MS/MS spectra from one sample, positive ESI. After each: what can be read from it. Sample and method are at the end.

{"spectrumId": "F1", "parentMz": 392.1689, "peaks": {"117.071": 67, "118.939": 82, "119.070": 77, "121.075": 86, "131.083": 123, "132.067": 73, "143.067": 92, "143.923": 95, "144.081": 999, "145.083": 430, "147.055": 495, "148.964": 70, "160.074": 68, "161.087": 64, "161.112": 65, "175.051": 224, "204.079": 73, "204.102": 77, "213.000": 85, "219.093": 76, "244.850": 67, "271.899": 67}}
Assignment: Main product ions: 147.055 C8H7N2O+, 144.081 C10H10N+. Likely O=C(CNC(=O)N1CC(=O)Nc2ccccc21)NCCc1c[nH]c2ccccc12 (C21H21N5O3, [M+H]+). Class: Carboxylic acids and derivatives. Estimated probability 0.79. Elutes at 4.0 min.
Possible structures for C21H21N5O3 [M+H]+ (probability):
  0.79 O=C(CNC(=O)N1CC(=O)Nc2ccccc21)NCCc1c[nH]c2ccccc12
  0.21 not listed

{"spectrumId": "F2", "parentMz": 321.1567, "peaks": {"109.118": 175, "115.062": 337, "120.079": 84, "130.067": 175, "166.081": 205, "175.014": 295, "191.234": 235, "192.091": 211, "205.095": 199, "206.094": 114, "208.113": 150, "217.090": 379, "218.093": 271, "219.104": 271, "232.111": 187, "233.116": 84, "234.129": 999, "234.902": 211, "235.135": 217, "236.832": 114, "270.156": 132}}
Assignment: Tentative composition C20H21N2O2+. Estimated probability 0.51. Elutes at 4.2 min.
Possible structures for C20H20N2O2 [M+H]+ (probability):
  0.34 COC(=O)C1Cc2c([nH]c3ccccc23)C(c2ccccc2C)N1
  0.07 COC(=O)C1Cc2c([nH]c3ccccc23)C(c2ccc(C)cc2)N1
  0.59 not listed

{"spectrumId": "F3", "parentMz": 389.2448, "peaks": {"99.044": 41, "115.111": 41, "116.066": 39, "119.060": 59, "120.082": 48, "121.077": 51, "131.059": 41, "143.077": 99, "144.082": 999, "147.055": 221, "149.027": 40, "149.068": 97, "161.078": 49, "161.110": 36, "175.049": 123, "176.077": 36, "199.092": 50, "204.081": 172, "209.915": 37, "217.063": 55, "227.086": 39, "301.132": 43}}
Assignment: Tentative formulas, best first: C19H37N2O4S+, score 0.09. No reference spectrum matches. Elutes at 4.1 min.

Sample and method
MS platform: maXis
Sample metadata: run type: standard; method: Bruker maXis qTOF, positive ESI, C18 reversed phase LC-MS/MS; material: natural product library compound MLS001160036
Project: NIH Natural Products Library
MassIVE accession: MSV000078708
